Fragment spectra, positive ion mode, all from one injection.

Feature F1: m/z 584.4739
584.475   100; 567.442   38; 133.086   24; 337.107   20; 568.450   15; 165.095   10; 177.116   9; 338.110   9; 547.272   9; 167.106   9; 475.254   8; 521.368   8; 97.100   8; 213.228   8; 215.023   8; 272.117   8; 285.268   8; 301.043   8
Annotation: Tentative composition C30H66NO9+. A better scan would help confirm this. Elutes at 7.5 min.

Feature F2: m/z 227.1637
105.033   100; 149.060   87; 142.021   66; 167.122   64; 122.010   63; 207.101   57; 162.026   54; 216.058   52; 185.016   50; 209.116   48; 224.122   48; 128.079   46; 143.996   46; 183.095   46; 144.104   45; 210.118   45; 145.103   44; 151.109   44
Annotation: Tentative composition C13H23O3+. A better scan would help confirm this. Much of the strong signal is not assigned to this ion. Elutes at 4.0 min.

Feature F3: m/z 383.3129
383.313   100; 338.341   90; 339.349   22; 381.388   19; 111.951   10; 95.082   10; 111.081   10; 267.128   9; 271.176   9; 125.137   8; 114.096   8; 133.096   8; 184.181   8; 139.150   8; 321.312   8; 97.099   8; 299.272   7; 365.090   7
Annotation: Small ions: 133.096 C5H13N2O2+. Elutes at 7.8 min.

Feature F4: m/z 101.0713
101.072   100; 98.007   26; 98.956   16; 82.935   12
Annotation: Tentative composition C4H9N2O+. Elutes at 9.6 min.

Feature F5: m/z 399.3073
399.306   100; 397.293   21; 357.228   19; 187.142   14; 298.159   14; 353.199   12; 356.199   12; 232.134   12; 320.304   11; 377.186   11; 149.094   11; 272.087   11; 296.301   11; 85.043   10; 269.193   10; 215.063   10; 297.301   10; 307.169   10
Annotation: Tentative composition C21H44NaO5+. Another ion of the same compound would help confirm this. Elutes at 6.7 min.

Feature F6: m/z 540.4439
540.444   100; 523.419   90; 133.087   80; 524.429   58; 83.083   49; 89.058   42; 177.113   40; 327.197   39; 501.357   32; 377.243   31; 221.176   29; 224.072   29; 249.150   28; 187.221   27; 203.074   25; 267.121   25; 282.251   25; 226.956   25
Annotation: Neutral losses: NH3 to 523.419. Tentative composition C28H62NO8+. A better scan would help confirm this. Much of the strong signal is not assigned to this ion. Elutes at 7.5 min.

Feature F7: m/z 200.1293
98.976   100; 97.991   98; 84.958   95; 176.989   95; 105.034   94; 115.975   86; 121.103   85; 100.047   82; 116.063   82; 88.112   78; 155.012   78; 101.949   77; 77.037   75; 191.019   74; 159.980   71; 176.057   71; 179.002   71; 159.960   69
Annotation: Small ions: 88.112 C5H14N+. Elutes at 4.7 min.

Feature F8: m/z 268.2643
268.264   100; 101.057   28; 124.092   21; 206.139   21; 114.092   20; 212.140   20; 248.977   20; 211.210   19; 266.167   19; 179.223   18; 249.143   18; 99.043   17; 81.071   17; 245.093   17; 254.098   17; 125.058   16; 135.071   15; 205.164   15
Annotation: Tentative composition C17H34NO+. A better scan would help confirm this. Much of the strong signal is not assigned to this ion. Elutes at 5.3 min.

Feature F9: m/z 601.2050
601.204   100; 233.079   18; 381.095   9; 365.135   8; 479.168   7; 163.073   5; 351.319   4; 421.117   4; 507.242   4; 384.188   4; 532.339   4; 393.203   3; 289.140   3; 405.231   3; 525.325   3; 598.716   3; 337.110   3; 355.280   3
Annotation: Tentative composition C32H34NaO10+. Another ion of the same compound would help confirm this. Elutes at 6.6 min.

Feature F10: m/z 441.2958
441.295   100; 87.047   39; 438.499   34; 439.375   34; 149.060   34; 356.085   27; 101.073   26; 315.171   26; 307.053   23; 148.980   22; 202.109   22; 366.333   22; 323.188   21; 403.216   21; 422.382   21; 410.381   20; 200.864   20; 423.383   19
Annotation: Tentative composition C26H42NaO4+. Another ion of the same compound would help confirm this. Much of the strong signal is not assigned to this ion. Elutes at 9.0 min.

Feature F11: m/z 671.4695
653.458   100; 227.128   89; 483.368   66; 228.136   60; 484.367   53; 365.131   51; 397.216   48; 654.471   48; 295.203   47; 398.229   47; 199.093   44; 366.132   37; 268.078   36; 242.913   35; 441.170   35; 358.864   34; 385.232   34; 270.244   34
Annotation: Neutral losses: H2O to 653.458. Ion formula C37H67O10+; adduct and structure open. A better scan would help confirm this. Elutes at 8.4 min.

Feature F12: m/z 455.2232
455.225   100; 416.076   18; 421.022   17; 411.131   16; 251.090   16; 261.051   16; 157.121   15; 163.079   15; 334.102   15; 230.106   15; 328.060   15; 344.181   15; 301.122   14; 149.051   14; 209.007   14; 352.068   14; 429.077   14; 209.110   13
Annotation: Tentative composition C21H36NaO9+. Another ion of the same compound would help confirm this. Much of the strong signal is not assigned to this ion. Elutes at 4.5 min.

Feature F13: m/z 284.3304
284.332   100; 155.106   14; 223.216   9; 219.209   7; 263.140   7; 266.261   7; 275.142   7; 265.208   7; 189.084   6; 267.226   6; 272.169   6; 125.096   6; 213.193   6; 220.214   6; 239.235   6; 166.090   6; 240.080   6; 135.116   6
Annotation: Unknown. Elutes at 6.5 min.

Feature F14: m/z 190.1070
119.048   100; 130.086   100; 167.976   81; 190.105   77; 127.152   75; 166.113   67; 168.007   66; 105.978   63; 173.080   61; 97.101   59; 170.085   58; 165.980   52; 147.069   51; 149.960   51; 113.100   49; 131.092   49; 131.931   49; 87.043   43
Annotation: Neutral losses: NH3 to 173.080, C2H4O2 to 130.086. Small ions: 87.043 C4H7O2+. Elutes at 4.5 min.

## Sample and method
Organism or sample type: Homo sapiens
Instrument: maXis (Bruker Daltonics maXis series)
Preparation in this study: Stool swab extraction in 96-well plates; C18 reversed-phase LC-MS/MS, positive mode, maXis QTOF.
This injection: material: human stool
Title: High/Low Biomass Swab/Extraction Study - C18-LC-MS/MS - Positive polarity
Tags: HighBiomass, LowBiomass
MassIVE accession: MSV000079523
